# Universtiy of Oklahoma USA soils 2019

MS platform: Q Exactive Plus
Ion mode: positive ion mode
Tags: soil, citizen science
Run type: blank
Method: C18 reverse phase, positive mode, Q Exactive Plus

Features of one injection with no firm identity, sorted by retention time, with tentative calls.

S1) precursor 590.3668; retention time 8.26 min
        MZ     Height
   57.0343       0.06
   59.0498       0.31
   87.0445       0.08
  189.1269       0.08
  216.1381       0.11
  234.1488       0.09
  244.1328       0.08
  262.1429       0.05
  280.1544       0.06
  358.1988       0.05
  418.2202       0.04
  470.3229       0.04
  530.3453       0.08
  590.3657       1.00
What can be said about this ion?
Neutral losses: C2H4O2 to 530.3453. Ranked ion formulas (unconfirmed): C26H57NO11P+ 0.55; C31H53NNaO8+ 0.26. The first would be C26H56NO11P as [M+H]+. Assuming C26H57NO11P+: fragment formulas: 530.3453 C24H53NO9P+, 470.3229 C22H49NO7P+, 418.2202 C16H37NO9P+, 358.1988 C14H33NO7P+, 280.1544 C15H22NO4+, 244.1328 C15H18NO2+, 234.1488 C14H20NO2+, 216.1381 C14H18NO+, 189.1269 C13H17O+, 87.0445 C4H7O2+, 59.0498 C3H7O+, 57.0343 C3H5O+.

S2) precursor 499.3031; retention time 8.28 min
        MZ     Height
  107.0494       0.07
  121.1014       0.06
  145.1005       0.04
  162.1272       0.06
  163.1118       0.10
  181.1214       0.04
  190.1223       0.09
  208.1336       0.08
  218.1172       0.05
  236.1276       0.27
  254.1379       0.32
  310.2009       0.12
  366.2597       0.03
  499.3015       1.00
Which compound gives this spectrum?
Best ion formula, uncertain: C28H44NaO6+. Another ion of the same compound would help confirm this.

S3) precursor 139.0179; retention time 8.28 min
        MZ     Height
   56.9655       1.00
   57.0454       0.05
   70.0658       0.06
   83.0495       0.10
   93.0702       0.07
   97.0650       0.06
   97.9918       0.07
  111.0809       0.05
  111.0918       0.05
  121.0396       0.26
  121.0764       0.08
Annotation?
Likely calcium adduct ion: CaC4H7N2O+. A better scan would help confirm this. Estimated probability 0.90.

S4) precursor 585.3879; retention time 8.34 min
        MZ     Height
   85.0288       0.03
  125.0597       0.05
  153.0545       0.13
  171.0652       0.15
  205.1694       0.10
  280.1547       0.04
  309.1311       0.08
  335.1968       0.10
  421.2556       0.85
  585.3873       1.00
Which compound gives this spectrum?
Ranked ion formulas (unconfirmed): C32H54N2NaO6+ 0.19.

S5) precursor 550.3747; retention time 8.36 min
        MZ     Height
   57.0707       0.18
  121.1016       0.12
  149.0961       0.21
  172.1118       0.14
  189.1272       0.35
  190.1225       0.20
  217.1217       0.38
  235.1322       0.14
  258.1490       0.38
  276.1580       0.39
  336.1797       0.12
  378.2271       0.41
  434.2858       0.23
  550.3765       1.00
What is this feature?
Best ion formula, uncertain: C31H52NO7+. A better scan would help confirm this. Estimated probability 0.72.
Peak formulas, by exact mass: m/z 57.0707 C4H9+; m/z 121.1016 C9H13+; m/z 149.0961 C10H13O+; m/z 172.1118 C12H14N+; m/z 189.1272 C13H17O+; m/z 190.1225 C12H16NO+; m/z 217.1217 C14H17O2+; m/z 258.1490 C16H20NO2+; m/z 336.1797 C18H26NO5+; m/z 378.2271 C21H32NO5+; m/z 550.3765 C31H52NO7+ precursor

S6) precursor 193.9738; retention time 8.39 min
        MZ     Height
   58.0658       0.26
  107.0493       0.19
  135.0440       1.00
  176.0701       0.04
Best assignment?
Unassigned.

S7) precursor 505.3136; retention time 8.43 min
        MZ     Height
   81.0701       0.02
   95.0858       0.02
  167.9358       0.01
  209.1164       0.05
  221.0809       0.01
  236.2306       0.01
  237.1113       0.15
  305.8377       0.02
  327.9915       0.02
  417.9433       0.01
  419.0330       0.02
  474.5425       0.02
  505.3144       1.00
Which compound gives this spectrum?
Best ion formula, uncertain: C27H46NaO7+.

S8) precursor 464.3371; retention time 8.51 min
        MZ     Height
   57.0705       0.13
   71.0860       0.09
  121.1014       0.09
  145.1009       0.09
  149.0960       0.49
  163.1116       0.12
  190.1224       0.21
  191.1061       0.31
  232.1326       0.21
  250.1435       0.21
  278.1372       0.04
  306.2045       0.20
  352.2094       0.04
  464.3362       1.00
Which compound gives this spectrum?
Best ion formula, uncertain: C27H46NO5+. Estimated probability 0.81.
Peak formulas, by exact mass: m/z 57.0705 C4H9+; m/z 71.0860 C5H11+; m/z 121.1014 C9H13+; m/z 145.1009 C11H13+; m/z 149.0960 C10H13O+; m/z 163.1116 C11H15O+; m/z 190.1224 C12H16NO+; m/z 191.1061 C12H15O2+; m/z 232.1326 C14H18NO2+; m/z 250.1435 C14H20NO3+; m/z 464.3362 C27H46NO5+ precursor

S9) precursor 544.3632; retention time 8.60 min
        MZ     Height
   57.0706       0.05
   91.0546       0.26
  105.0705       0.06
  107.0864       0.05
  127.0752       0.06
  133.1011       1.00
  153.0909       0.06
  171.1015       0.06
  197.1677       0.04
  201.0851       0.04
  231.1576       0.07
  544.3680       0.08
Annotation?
Likely formula C32H46O6 ([M+NH4]+, ion C32H50NO6+). Estimated probability 0.75.
Peak formulas, by exact mass: m/z 57.0706 C4H9+; m/z 91.0546 C7H7+; m/z 105.0705 C8H9+; m/z 107.0864 C8H11+; m/z 127.0752 C7H11O2+; m/z 133.1011 C10H13+; m/z 153.0909 C9H13O2+; m/z 171.1015 C9H15O3+; m/z 544.3680 C32H50NO6+ precursor

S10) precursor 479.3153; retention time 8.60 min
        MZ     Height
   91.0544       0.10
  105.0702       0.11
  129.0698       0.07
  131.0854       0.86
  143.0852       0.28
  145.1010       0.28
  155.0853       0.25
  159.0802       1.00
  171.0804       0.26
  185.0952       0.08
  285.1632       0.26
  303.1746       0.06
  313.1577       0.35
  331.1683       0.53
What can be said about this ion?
Best ion formula, uncertain: C31H43O4+. Estimated probability 0.73.
Peak formulas, by exact mass: m/z 91.0544 C7H7+; m/z 105.0702 C8H9+; m/z 129.0698 C10H9+; m/z 131.0854 C10H11+; m/z 143.0852 C11H11+; m/z 145.1010 C11H13+; m/z 155.0853 C12H11+; m/z 159.0802 C11H11O+; m/z 171.0804 C12H11O+; m/z 303.1746 C22H23O+

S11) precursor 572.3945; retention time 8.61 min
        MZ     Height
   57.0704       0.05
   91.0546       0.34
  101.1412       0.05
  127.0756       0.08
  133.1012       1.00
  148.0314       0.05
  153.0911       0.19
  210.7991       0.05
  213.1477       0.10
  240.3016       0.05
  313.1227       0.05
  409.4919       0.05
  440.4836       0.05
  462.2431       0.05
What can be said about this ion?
Likely formula C34H50O6 ([M+NH4]+, ion C34H54NO6+). Estimated probability 0.85.
Peak formulas, by exact mass: m/z 57.0704 C4H9+; m/z 91.0546 C7H7+; m/z 127.0756 C7H11O2+; m/z 133.1012 C10H13+; m/z 153.0911 C9H13O2+; m/z 313.1227 C22H17O2+

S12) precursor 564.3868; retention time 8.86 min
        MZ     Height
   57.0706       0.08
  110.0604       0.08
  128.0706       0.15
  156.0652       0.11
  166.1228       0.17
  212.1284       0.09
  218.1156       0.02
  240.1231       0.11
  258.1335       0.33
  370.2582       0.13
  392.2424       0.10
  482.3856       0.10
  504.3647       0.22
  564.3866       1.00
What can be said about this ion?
Likely formula C30H55NO7 ([M+Na]+, ion C30H55NNaO7+). Estimated probability 0.74.
Peak formulas, by exact mass: m/z 57.0706 C4H9+; m/z 110.0604 C6H8NO+; m/z 128.0706 C6H10NO2+; m/z 156.0652 C7H10NO3+; m/z 166.1228 C10H16NO+; m/z 212.1284 C11H18NO3+; m/z 218.1156 C11H17NNaO2+; m/z 240.1231 C12H18NO4+; m/z 258.1335 C12H20NO5+; m/z 392.2424 C20H35NNaO5+; m/z 482.3856 C28H52NO5+ (loss of C2H3NaO2); m/z 504.3647 C28H51NNaO5+ (loss of C2H4O2); m/z 564.3866 C30H55NNaO7+ precursor

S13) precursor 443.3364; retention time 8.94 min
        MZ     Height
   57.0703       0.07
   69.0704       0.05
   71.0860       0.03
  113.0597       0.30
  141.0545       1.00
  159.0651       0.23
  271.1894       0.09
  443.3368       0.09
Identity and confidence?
Low-mass fragments fit 113.0597 C6H9O2+, 57.0703 C4H9+.

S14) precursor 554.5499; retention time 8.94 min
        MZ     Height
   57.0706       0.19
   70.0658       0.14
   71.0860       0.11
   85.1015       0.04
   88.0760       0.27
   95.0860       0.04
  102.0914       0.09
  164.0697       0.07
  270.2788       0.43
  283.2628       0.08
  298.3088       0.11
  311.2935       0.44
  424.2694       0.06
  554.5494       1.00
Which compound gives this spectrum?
The ion is C35H72NO3+. Estimated probability 0.99.
Peak formulas, by exact mass: m/z 57.0706 C4H9+; m/z 71.0860 C5H11+; m/z 85.1015 C6H13+; m/z 95.0860 C7H11+; m/z 270.2788 C17H36NO+; m/z 283.2628 C18H35O2+; m/z 554.5494 C35H72NO3+ precursor

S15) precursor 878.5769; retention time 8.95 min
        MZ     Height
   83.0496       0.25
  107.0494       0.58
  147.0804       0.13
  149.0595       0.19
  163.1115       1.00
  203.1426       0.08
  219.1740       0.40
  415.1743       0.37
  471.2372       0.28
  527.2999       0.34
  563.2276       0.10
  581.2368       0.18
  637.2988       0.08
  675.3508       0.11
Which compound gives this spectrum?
Likely formula C52H76O10 ([M+NH4]+, ion C52H80NO10+). Class: Benzene and substituted derivatives. Estimated probability 0.76.
Peak formulas, by exact mass: m/z 83.0496 C5H7O+; m/z 107.0494 C7H7O+; m/z 147.0804 C10H11O+; m/z 149.0595 C9H9O2+; m/z 163.1115 C11H15O+; m/z 203.1426 C14H19O+; m/z 219.1740 C15H23O+; m/z 415.1743 C23H27O7+; m/z 471.2372 C27H35O7+; m/z 527.2999 C31H43O7+; m/z 581.2368 C32H37O10+

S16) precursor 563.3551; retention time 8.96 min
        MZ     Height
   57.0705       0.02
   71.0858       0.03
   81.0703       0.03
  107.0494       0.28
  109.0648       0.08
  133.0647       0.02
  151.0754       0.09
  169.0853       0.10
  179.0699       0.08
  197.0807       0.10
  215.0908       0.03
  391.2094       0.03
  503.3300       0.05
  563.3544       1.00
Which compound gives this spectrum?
Low-mass fragments fit 109.0648 C7H9O+, 107.0494 C7H7O+, 81.0703 C6H9+, 71.0858 C5H11+, 57.0705 C4H9+.

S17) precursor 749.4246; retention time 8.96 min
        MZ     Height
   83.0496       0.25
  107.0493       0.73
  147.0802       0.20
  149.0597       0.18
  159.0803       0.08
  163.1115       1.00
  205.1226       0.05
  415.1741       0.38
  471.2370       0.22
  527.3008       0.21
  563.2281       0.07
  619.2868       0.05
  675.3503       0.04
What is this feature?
Low-mass fragments fit 107.0493 C7H7O+, 83.0496 C5H7O+. Ranked ion formulas (unconfirmed): C42H62NaO10+ 0.31.

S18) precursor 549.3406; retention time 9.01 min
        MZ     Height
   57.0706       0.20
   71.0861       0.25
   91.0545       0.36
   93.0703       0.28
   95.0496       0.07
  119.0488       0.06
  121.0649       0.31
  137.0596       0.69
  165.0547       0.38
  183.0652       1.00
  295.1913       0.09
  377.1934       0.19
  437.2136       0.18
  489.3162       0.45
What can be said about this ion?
Low-mass fragments fit 121.0649 C8H9O+, 95.0496 C6H7O+, 93.0703 C7H9+, 91.0545 C7H7+, 71.0861 C5H11+, 57.0706 C4H9+. Possible markers: 91.0545 (benzyl or tropylium).

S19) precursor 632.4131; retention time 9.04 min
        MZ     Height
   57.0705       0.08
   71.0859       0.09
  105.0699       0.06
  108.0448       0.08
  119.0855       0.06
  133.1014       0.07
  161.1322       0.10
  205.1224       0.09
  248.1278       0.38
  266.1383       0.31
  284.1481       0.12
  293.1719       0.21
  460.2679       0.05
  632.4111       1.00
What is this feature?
Low-mass fragments fit 161.1322 C12H17+, 133.1014 C10H13+, 119.0855 C9H11+, 108.0448 C6H6NO+, 105.0699 C8H9+, 71.0859 C5H11+, 57.0705 C4H9+. Ranked ion formulas (unconfirmed): C34H59NNaO8+ 0.14.

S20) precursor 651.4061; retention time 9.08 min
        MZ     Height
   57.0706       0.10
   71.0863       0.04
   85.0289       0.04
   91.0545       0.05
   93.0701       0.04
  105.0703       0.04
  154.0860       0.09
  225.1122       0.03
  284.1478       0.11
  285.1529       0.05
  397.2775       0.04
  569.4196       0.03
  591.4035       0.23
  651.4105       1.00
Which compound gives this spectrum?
Low-mass fragments fit 105.0703 C8H9+, 93.0701 C7H9+, 91.0545 C7H7+, 85.0289 C4H5O2+, 71.0863 C5H11+, 57.0706 C4H9+. Possible markers: 91.0545 (benzyl or tropylium).

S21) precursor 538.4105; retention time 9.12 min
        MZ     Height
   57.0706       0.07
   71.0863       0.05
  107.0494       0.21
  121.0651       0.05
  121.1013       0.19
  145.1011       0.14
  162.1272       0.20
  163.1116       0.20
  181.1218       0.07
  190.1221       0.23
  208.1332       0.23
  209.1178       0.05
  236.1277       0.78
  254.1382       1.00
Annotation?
Ranked ion formulas (unconfirmed): C31H56NO6+ 0.88. Assuming C31H56NO6+: assigned ions: 254.1382 C13H20NO4+, 236.1277 C13H18NO3+, 209.1178 C12H17O3+, 208.1332 C12H18NO2+, 190.1221 C12H16NO+, 181.1218 C11H17O2+, 163.1116 C11H15O+, 162.1272 C11H16N+, 145.1011 C11H13+, 121.1013 C9H13+, 121.0651 C8H9O+, 107.0494 C7H7O+, 71.0863 C5H11+, 57.0706 C4H9+.

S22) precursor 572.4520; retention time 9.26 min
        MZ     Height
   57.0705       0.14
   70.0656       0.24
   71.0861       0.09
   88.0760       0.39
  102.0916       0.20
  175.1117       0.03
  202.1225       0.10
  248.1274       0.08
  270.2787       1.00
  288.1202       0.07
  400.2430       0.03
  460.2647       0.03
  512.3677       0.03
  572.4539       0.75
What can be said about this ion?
Ranked ion formulas (unconfirmed): C32H62NO7+ 0.80. Assuming C32H62NO7+: peaks explained: 270.2787 C17H36NO+, 202.1225 C13H16NO+, 102.0916 C5H12NO+, 88.0760 C4H10NO+, 71.0861 C5H11+, 70.0656 C4H8N+, 57.0705 C4H9+.

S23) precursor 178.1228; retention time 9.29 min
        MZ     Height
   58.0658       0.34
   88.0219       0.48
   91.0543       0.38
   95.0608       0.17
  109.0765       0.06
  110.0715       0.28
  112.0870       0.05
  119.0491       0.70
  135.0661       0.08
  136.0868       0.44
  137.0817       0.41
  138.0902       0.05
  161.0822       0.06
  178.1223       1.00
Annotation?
The ion is C11H16NO+. A better scan would help confirm this.

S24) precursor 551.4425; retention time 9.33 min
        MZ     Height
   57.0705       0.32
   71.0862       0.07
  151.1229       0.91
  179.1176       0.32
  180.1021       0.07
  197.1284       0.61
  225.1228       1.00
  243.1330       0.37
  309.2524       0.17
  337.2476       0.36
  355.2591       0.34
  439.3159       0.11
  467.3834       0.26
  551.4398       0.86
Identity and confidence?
Best ion formula, uncertain: C32H59N2O5+. Class: Carboxylic acids and derivatives. Estimated probability 0.76.
Peak formulas, by exact mass: m/z 57.0705 C4H9+; m/z 71.0862 C5H11+; m/z 151.1229 C9H15N2+; m/z 179.1176 C10H15N2O+; m/z 180.1021 C10H14NO2+; m/z 197.1284 C10H17N2O2+; m/z 225.1228 C11H17N2O3+; m/z 355.2591 C19H35N2O4+; m/z 439.3159 C24H43N2O5+; m/z 467.3834 C27H51N2O4+ (loss of C5H8O); m/z 551.4398 C32H59N2O5+ precursor

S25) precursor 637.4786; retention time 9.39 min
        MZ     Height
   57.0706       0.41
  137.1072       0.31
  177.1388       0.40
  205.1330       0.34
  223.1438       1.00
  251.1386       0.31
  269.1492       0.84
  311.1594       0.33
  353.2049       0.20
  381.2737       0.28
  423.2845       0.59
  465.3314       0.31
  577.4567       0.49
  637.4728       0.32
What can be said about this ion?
Neutral losses: C2H4O2 to 577.4567. Ranked ion formulas (unconfirmed): C36H65N2O7+ 0.59. Assuming C36H65N2O7+: peaks explained: 577.4567 C34H61N2O5+, 465.3314 C26H45N2O5+, 423.2845 C23H39N2O5+, 381.2737 C21H37N2O4+, 311.1594 C15H23N2O5+, 269.1492 C13H21N2O4+, 251.1386 C13H19N2O3+, 223.1438 C12H19N2O2+, 205.1330 C12H17N2O+, 177.1388 C11H17N2+, 137.1072 C8H13N2+, 57.0706 C4H9+.

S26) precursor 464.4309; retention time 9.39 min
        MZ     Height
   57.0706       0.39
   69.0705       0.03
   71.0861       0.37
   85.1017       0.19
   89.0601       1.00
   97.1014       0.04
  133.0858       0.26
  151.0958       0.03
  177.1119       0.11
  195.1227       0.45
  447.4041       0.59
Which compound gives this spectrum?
[M+NH4]+ of C26H54O5; a weak lead is 2-[2-[2-(2-octadecoxyethoxy)ethoxy]ethoxy]ethanol, CCCCCCCCCCCCCCCCCCOCCOCCOCCOCCO or something close to it. Class: Organooxygen compounds. Estimated probability 0.67.
Peak formulas, by exact mass: m/z 57.0706 C4H9+; m/z 71.0861 C5H11+; m/z 85.1017 C6H13+; m/z 97.1014 C7H13+; m/z 195.1227 C8H19O5+; m/z 447.4041 C26H55O5+ (loss of NH3)
Chance of each structure for C26H54O5 [M+NH4]+: 2-[2-[2-(2-octadecoxyethoxy)ethoxy]ethoxy]ethanol, CCCCCCCCCCCCCCCCCCOCCOCCOCCOCCO: 67%; something else: 33%

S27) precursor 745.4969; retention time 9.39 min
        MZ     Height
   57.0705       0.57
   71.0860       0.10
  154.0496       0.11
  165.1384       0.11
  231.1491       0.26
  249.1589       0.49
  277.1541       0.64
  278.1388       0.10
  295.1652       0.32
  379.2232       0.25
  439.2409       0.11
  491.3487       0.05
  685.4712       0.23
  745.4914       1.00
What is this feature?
Low-mass fragments fit 165.1384 C10H17N2+, 71.0860 C5H11+, 57.0705 C4H9+.

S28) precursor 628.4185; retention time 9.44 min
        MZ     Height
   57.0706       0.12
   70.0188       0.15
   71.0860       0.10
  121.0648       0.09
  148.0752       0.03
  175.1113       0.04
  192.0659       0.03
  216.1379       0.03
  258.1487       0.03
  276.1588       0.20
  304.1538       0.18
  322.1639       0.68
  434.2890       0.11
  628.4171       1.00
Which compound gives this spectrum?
Low-mass fragments fit 71.0860 C5H11+, 57.0706 C4H9+. Ranked ion formulas (unconfirmed): C35H59NNaO7+ 0.14.

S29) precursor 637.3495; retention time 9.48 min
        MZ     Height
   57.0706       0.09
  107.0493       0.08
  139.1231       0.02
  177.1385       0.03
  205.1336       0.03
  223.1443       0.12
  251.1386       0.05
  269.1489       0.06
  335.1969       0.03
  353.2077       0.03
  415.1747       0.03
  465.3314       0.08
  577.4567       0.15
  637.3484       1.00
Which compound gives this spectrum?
Low-mass fragments fit 139.1231 C8H15N2+, 107.0493 C7H7O+, 57.0706 C4H9+.
